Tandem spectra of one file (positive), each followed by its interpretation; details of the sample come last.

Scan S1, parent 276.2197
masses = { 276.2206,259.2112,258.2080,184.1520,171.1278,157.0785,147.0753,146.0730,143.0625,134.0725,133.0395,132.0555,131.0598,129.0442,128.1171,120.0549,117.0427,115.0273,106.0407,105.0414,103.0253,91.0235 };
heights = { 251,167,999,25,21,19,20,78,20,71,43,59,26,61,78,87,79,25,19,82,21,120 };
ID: Mass differences fit H2O to 258.2080. Fragments with one fitting formula: 132.0555 C7H6N3+. Eluted at 0.4 min.

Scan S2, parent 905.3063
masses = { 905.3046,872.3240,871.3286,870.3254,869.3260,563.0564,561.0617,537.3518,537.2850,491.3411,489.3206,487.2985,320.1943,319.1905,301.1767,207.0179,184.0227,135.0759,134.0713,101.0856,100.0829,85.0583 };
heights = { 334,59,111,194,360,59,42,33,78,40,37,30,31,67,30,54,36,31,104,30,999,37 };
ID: Mass differences fit HCl to 869.3260. Fragments with one fitting formula: 134.0713 C7H8N3+. Eluted at 1.3 min.

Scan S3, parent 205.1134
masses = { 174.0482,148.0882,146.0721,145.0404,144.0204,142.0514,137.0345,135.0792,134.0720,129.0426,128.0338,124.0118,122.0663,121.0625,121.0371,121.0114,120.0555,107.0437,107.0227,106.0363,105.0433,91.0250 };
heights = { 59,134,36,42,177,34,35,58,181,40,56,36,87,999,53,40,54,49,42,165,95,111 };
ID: No annotation. Eluted at 0.4 min.

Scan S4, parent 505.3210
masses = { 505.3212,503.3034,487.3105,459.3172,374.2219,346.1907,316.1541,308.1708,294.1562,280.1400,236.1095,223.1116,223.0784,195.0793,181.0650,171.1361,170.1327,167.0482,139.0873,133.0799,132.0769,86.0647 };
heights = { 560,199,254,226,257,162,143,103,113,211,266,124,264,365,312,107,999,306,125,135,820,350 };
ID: Mass differences fit H2O to 487.3105. Eluted at 1.3 min.

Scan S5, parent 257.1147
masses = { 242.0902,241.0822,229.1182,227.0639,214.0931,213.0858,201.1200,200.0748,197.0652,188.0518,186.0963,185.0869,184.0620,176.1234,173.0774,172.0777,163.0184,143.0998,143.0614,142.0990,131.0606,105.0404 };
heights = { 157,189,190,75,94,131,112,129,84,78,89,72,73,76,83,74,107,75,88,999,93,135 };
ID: Mass differences fit CO to 229.1182. Eluted at 0.4 min.

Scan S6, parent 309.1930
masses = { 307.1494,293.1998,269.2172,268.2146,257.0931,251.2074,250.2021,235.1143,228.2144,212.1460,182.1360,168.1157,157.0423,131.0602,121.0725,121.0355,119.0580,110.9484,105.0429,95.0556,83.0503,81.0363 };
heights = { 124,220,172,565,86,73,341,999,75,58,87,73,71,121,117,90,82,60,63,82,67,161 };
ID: Fragments with one fitting formula: 131.0602 C8H7N2+. Eluted at 1.7 min.

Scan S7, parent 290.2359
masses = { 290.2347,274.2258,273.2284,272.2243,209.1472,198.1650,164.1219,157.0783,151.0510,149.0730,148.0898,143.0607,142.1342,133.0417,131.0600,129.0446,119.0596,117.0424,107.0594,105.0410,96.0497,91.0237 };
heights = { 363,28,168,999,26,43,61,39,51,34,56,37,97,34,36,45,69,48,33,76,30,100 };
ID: Mass differences fit H2O to 272.2243. Fragments with one fitting formula: 142.1342 C7H16N3+. Eluted at 0.5 min.

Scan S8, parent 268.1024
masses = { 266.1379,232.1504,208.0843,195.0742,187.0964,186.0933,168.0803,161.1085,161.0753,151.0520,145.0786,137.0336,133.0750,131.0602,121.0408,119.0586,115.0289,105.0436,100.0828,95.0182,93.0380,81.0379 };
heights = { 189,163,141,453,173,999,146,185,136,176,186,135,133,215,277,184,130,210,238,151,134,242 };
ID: Unknown. Eluted at 0.3 min.

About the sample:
Organism or sample type: Moorena bouillonii
Acquired on: impact HD
Study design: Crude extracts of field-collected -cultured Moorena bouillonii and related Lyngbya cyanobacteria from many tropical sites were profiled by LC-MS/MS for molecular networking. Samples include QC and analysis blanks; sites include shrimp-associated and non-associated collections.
Extract: dichloromethane-methanol (2:1)
Shrimp association: shrimp
Setting: Paracel Islands
Material: cyanobacterial biomass
Latitude and longitude as deposited: 16.85 N, 112.35 E
Data set: Moorena bouillonii extracts
Keywords: Cyanobacterium, Moorena bouillonii
